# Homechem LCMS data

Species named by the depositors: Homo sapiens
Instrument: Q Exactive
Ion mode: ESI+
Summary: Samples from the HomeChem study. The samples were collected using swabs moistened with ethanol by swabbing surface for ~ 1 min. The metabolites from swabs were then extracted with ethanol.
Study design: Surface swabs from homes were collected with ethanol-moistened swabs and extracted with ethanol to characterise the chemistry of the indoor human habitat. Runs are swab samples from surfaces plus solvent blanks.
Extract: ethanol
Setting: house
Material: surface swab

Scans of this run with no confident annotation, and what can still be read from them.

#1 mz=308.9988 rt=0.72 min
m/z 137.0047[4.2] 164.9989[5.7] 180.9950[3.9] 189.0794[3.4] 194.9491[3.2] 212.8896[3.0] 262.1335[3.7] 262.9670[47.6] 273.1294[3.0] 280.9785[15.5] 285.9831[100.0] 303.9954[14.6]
Reads as inorganic or metal-containing ion. Estimated probability 0.80.

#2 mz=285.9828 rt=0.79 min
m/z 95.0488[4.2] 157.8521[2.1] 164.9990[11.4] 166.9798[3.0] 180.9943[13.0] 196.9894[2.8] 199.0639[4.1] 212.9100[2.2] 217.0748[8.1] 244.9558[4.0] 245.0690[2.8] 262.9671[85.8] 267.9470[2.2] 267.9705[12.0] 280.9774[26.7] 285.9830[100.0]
Reads as inorganic or metal-containing ion. Estimated probability 0.80.

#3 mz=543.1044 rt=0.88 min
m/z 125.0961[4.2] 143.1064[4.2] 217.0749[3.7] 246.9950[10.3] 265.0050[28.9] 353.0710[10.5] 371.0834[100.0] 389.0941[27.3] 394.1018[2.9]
Formula candidates: C23H24N2NaO10S+ (score 0.27, explains 83%); C17H27N4O12S2+ (score 0.10, explains 86%).

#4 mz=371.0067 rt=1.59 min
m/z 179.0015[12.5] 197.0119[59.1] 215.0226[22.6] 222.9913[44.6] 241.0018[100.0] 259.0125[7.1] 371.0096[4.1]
Reads as metal adduct ion. Estimated probability 0.71.

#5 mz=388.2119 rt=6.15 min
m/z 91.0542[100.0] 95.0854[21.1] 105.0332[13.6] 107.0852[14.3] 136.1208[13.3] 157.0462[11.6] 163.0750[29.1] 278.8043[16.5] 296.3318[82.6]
By mass alone: 107.0852 C8H11+, 95.0854 C7H11+, 91.0542 C7H7+.

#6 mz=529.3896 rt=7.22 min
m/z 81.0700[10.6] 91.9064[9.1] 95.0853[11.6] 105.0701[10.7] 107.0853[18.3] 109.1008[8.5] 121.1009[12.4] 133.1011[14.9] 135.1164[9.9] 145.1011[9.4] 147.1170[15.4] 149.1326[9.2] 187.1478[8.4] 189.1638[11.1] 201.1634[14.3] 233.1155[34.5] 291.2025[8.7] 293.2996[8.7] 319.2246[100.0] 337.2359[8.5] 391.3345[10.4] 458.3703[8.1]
C33H53O5+; most likely C33H52O5 as [M+H]+. No structure assigned.

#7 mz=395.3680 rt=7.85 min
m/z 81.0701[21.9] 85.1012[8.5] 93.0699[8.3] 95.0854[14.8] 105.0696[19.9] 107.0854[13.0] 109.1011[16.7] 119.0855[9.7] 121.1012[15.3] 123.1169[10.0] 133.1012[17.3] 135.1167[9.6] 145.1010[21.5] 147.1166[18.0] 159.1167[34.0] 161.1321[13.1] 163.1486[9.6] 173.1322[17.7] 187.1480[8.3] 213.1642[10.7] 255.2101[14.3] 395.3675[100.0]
Best ion formula, uncertain: C29H47+. Estimated probability 0.89.
Assigned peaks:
- 81.0701 C6H9+
- 85.1012 C6H13+
- 93.0699 C7H9+
- 95.0854 C7H11+
- 105.0696 C8H9+
- 107.0854 C8H11+
- 109.1011 C8H13+
- 119.0855 C9H11+
- 123.1169 C9H15+
- 135.1167 C10H15+
- 145.1010 C11H13+
- 147.1166 C11H15+
- 159.1167 C12H15+
- 161.1321 C12H17+
- 163.1486 C12H19+
- 173.1322 C13H17+
- 187.1480 C14H19+
- 213.1642 C16H21+
- 255.2101 C19H27+
- 395.3675 C29H47+ (precursor)
